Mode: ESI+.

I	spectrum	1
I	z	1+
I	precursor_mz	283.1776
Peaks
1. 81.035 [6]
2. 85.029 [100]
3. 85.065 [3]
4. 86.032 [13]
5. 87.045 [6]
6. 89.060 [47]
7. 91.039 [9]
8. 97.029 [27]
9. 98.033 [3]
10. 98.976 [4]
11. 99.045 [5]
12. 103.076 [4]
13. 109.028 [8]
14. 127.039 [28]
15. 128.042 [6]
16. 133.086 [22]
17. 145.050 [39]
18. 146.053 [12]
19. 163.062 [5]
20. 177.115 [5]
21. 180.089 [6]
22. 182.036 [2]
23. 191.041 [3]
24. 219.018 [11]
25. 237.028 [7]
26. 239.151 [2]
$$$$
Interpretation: Small ions: 133.086 C6H13O3+, 91.039 C3H7O3+, 89.060 C4H9O2+. Often a marker: 133.086 (polyethylene glycol unit), 89.060 (polyethylene glycol unit); isomers are possible. Formula: undetermined. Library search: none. It comes off at 93 s.

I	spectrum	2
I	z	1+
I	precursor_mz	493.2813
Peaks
1. 84.082 [8] <C5H10N+>
2. 85.029 [7] <C4H5O2+>
3. 98.097 [6]
4. 109.066 [3]
5. 112.112 [16] <C7H14N+>
6. 124.088 [8]
7. 127.040 [3]
8. 129.139 [13] <C7H17N2+>
9. 135.046 [10]
10. 149.061 [3]
11. 153.057 [9] <C11H7N+•>
12. 155.118 [12] <C8H15N2O+>
13. 167.071 [17] <C9H11O3+>
14. 181.086 [15] <C10H13O3+>
15. 211.097 [32] <C11H15O4+>
16. 212.179 [8]
17. 229.206 [2]
18. 240.174 [6] <C17H22N+>
19. 251.074 [9]
20. 265.063 [3]
21. 265.090 [10] <C20H11N+•>
22. 322.148 [2]
23. 348.128 [3]
24. 419.203 [3]
25. 464.258 [11]
26. 465.262 [3]
27. 476.263 [9]
28. 493.281 [100] <C28H37N4O4+ precursor>
$$$$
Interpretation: Tentatively O=C1C2c3cc(ccc3OC2c2ccc(O)cc2)C2CC(O)=NCCCN1CCCCNCCCN2 or a related isomer (C28H36N4O4, [M+H]+). This scan alone may not settle the call. It comes off at 90 s.
Ranked candidates for C28H36N4O4 [M+H]+: O=C1C2c3cc(ccc3OC2c2ccc(O)cc2)C2CC(O)=NCCCN1CCCCNCCCN2 (0.38) | O=C1CC2NCCCNCCCCN(CCCN1)C(=O)C1c3c(cccc32)OC1c1ccc(O)cc1 (0.11) | O=C1CC2NCCCNCCCCN(CCCN1)C(=O)C=Cc1ccc(O)c(c1)Oc1ccc2cc1 (0.05) | other (0.46)

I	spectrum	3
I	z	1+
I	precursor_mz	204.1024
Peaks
1. 84.961 [2]
2. 86.097 [2]
3. 109.065 [4] <C7H9O+ (loss of C5H5NO)>
4. 119.051 [2]
5. 123.081 [5] <C8H11O+ (loss of C4H3NO)>
6. 128.952 [3]
7. 131.051 [2]
8. 139.982 [10]
9. 141.980 [3]
10. 146.060 [5] <C9H8NO+ (loss of C3H6O)>
11. 146.963 [2]
12. 147.044 [74] <C9H7O2+ (loss of C3H7N)>
13. 148.049 [7]
14. 150.033 [2]
15. 151.077 [3]
16. 163.941 [5]
17. 169.086 [4]
18. 181.951 [4]
19. 188.071 [7] <C11H10NO2+ (loss of CH4)>
20. 204.102 [100] <C12H14NO2+ precursor>
$$$$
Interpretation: Best ion formula, uncertain: C12H14NO2+. It comes off at 88 s.

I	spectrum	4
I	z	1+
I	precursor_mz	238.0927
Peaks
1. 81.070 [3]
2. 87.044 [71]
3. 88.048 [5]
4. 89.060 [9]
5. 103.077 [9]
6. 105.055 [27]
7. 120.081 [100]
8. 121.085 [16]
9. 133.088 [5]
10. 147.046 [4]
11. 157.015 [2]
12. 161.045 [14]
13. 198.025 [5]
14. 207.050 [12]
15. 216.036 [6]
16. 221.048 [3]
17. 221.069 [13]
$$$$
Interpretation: Likely formula C8H12O7 ([M+NH4]+, ion C8H16NO7+). It comes off at 87 s.

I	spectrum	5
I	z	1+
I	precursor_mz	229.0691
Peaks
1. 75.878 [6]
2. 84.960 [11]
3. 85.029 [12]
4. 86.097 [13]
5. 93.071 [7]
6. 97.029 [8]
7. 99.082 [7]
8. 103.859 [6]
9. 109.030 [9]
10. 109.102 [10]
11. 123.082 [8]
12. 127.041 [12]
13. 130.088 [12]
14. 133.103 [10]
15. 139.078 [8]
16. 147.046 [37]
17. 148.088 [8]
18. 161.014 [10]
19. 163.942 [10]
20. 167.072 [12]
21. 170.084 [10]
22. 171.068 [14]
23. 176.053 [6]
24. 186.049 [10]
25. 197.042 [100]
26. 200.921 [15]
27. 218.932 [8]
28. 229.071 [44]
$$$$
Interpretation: Precursor loses CH4O to 197.042. Small ions: 85.029 C4H5O2+. Formula: undetermined. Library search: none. It comes off at 91 s.

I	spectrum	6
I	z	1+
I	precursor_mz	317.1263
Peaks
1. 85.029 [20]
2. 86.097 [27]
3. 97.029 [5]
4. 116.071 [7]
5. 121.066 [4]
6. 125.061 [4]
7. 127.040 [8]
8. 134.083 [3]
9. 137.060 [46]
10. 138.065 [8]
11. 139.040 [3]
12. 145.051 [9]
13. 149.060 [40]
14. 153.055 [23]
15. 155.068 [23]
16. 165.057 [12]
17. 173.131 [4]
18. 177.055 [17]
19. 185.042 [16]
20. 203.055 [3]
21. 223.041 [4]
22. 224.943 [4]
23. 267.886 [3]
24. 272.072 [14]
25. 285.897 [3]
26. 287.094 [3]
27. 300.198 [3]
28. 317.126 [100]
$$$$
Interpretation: Small ions: 153.055 C8H9O3+, 121.066 C8H9O+, 116.071 C5H10NO2+, 97.029 C5H5O2+, 86.097 C5H12N+, 85.029 C4H5O2+. Often a marker: 86.097 (leucine or isoleucine immonium); isomers are possible. Formula: undetermined. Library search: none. It comes off at 91 s.

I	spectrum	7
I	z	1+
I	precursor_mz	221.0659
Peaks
1. 87.044 [100] <C4H7O2+>
2. 88.048 [6]
3. 90.977 [21]
4. 91.054 [12] <C7H7+>
5. 105.055 [26] <C4H9O3+>
6. 119.049 [37]
7. 135.044 [11]
8. 158.998 [3]
9. 163.039 [26]
10. 163.078 [7]
11. 165.021 [5]
12. 176.983 [5]
13. 177.046 [4]
14. 178.123 [40]
$$$$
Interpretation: Best ion formula, uncertain: C8H13O7+. This ion alone may not settle the call. It comes off at 87 s.

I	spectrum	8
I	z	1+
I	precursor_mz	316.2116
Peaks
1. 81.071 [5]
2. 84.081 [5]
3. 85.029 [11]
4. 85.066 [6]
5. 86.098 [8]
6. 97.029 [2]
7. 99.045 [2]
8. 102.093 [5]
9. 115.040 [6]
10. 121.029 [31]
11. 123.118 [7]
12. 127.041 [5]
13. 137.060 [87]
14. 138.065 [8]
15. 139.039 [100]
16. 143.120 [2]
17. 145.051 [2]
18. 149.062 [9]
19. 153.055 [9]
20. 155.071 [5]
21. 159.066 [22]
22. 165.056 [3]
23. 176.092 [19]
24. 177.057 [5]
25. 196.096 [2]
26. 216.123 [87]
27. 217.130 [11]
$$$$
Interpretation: Small ions: 155.071 C8H11O3+, 85.029 C4H5O2+, 84.081 C5H10N+. Formula: undetermined. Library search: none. It comes off at 86 s.

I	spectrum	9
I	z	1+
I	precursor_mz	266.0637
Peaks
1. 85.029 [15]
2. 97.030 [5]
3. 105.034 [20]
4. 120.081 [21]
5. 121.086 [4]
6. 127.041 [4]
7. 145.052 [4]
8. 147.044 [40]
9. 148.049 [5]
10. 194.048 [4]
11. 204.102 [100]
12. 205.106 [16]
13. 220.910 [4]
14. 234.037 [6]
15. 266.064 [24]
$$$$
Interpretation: Best ion formula, uncertain: C10H13NNaO6+. This ion alone may not settle the call. It comes off at 91 s.

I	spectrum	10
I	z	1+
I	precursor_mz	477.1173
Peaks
1. 85.029 [3]
2. 109.054 [5]
3. 124.040 [7] <C6H6NO2+>
4. 149.062 [4]
5. 153.002 [4] <C3H5O7+>
6. 153.055 [6] <C8H9O3+>
7. 162.021 [5]
8. 165.057 [3]
9. 169.021 [3]
10. 170.027 [6] <C7H8NO2S+>
11. 177.058 [4] <C7H13O3S+>
12. 180.014 [3]
13. 180.029 [14] <C8H6NO4+>
14. 208.010 [4] <C5H6NO8+>
15. 210.022 [9] <C9H8NO3S+>
16. 225.987 [3]
17. 225.996 [5]
18. 226.017 [100] <C9H8NO4S+>
19. 227.020 [13]
20. 228.016 [2]
21. 297.053 [10] <C12H13N2O5S+>
22. 315.064 [26] <C12H15N2O6S+>
23. 316.073 [6]
$$$$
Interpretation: Likely formula C18H24N2O11S ([M+H]+, ion C18H25N2O11S+). It comes off at 92 s.

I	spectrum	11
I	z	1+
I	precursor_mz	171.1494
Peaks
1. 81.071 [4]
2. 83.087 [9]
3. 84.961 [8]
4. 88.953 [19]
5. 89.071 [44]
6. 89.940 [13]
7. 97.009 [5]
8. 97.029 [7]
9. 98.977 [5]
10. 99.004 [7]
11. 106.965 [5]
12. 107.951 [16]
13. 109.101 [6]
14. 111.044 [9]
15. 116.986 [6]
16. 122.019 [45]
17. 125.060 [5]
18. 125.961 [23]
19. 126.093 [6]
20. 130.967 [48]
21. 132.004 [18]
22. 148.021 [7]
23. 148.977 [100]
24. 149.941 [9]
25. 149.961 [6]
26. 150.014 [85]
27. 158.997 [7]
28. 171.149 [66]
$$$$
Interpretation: Best ion formula, uncertain: C9H19N2O+. Possibly formed in the source. Much of the strong signal is not assigned to this ion. It comes off at 90 s.

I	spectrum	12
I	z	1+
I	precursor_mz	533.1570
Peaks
1. 76.022 [5] <C2H6NS+>
2. 84.045 [4] <C4H6NO+>
3. 129.067 [4]
4. 130.052 [13]
5. 131.046 [4]
6. 138.056 [4]
7. 162.023 [7] <C5H8NO3S+>
8. 166.052 [15]
9. 170.029 [5] <C3H8NO7+>
10. 177.033 [44]
11. 179.049 [24]
12. 196.043 [100] <C9H10NO2S+>
13. 197.049 [13] <C7H9N4OS+>
14. 198.025 [17] <C4H8NO8+>
15. 210.023 [27] <C9H8NO3S+>
16. 231.046 [9] <C4H11N2O9+>
17. 233.063 [13]
18. 251.053 [15] <C16H11OS+>
19. 288.069 [4] <C15H14NO3S+>
20. 299.074 [28] <C17H15O3S+>
21. 300.076 [5]
22. 337.055 [12]
23. 354.081 [11]
24. 372.092 [4]
25. 404.121 [11]
26. 426.102 [4]
27. 458.129 [5]
28. 533.161 [9] <C20H29N4O11S+ precursor>
$$$$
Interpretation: Likely formula C20H28N4O11S ([M+H]+, ion C20H29N4O11S+). It comes off at 94 s.

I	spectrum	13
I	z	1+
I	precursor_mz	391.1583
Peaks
1. 149.024 [84] <C8H5O3+>
2. 150.027 [8]
3. 157.085 [5] <C8H13O3+>
4. 167.035 [8] <C8H7O4+>
5. 210.043 [3]
6. 229.105 [100] <C9H18NaO5+>
7. 230.108 [13]
8. 391.158 [19] <C15H28NaO10+ precursor>
$$$$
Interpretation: Best ion formula, uncertain: C15H28NaO10+. It comes off at 88 s.

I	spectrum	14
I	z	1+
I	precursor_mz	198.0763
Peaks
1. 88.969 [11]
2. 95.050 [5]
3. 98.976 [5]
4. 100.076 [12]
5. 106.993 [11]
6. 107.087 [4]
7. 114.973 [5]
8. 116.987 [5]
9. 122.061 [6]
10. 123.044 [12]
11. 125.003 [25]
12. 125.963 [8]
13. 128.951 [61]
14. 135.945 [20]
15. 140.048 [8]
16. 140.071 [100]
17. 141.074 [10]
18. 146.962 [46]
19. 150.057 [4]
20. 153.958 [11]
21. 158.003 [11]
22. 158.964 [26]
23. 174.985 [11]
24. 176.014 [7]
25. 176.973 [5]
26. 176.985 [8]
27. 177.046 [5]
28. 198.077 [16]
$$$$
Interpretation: Best ion formula, uncertain: C9H12NO4+. This scan alone may not settle the call. Much of the strong signal is not assigned to this ion. It comes off at 91 s.

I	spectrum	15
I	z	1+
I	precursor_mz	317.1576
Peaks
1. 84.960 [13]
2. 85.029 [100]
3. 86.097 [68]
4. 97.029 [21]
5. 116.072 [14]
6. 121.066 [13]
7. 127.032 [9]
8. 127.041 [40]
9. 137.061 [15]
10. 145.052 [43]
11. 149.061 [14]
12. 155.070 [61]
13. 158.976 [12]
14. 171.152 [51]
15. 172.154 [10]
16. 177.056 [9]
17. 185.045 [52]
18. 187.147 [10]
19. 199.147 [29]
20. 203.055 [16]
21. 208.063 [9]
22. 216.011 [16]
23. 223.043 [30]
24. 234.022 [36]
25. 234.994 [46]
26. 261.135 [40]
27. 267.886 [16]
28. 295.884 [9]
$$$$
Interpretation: Small ions: 97.029 C5H5O2+, 86.097 C5H12N+, 85.029 C4H5O2+. Often a marker: 86.097 (leucine or isoleucine immonium); isomers are possible. Formula: undetermined. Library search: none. It comes off at 94 s.

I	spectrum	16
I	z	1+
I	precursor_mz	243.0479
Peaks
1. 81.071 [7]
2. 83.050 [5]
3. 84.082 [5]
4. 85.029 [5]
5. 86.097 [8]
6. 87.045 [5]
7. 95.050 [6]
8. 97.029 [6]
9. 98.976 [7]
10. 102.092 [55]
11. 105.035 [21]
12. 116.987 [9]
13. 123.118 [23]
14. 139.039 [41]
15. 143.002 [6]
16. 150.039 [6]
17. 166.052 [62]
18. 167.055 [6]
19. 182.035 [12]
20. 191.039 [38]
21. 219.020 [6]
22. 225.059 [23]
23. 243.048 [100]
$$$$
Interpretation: Small ions: 97.029 C5H5O2+, 87.045 C4H7O2+, 85.029 C4H5O2+, 83.050 C5H7O+. Formula: undetermined. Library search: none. It comes off at 89 s.

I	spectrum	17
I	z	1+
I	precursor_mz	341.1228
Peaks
1. 84.961 [13]
2. 99.070 [3]
3. 103.041 [4]
4. 115.076 [7] <C6H11O2+>
5. 127.040 [5]
6. 143.072 [12]
7. 147.046 [18]
8. 148.049 [15]
9. 161.062 [3]
10. 179.068 [100] <C8H12NaO3+>
11. 180.073 [5]
12. 181.052 [19]
13. 181.086 [13] <C10H13O3+>
14. 185.045 [14] <C8H9O5+>
15. 322.294 [3]
16. 341.120 [64] <C14H22NaO8+ precursor>
$$$$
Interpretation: Likely formula C14H22O8 ([M+Na]+, ion C14H22NaO8+). This scan alone may not settle the call. It comes off at 92 s.

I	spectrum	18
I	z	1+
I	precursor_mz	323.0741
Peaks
1. 81.071 [7] <C6H9+>
2. 85.029 [10] <C4H5O2+>
3. 85.065 [81] <C5H9O+>
4. 97.029 [3]
5. 115.077 [6]
6. 120.082 [3]
7. 127.041 [3]
8. 127.076 [63] <C7H11O2+>
9. 145.050 [2]
10. 145.086 [100] <C7H13O3+>
11. 149.076 [7]
12. 161.023 [6] <C9H5O3+>
13. 185.042 [13] <C6H10NaO5+>
14. 203.054 [4] <C8H11O6+>
15. 323.073 [19] <C13H16NaO8+ precursor>
$$$$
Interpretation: Tentatively Benzoic acid + 1O, O-Hex, O=C(O)c1ccccc1OC1OC(CO)C(O)C(O)C1O or a related isomer (C13H16O8, [M+Na]+). Class: Organooxygen compounds. It comes off at 87 s.

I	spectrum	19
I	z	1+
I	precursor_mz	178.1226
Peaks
1. 91.054 [15] <C7H7+ (loss of C4H9NO)>
2. 95.049 [2]
3. 103.054 [2]
4. 119.049 [51] <C8H7O+ (loss of C3H9N)>
5. 120.053 [6]
6. 120.081 [76] <C8H10N+ (loss of C3H6O)>
7. 121.029 [2]
8. 121.065 [5] <C8H9O+ (loss of C3H7N)>
9. 150.055 [15]
10. 178.122 [100] <C11H16NO+ precursor>
$$$$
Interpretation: Likely formula C11H15NO ([M+H]+, ion C11H16NO+). It comes off at 86 s.
Ranked candidates for C11H15NO [M+H]+: 4-anilinopentan-2-one, CC(=O)CC(C)Nc1ccccc1 (0.16) | other (0.84)

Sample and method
Source: Zea mays with Bacillus subtilis
Mass spectrometer: Q-Exactive
Preparation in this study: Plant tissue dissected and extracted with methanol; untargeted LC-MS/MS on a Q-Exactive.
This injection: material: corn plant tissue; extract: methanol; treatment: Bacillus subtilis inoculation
Dataset: Corn-Bacillus Interaction V
MassIVE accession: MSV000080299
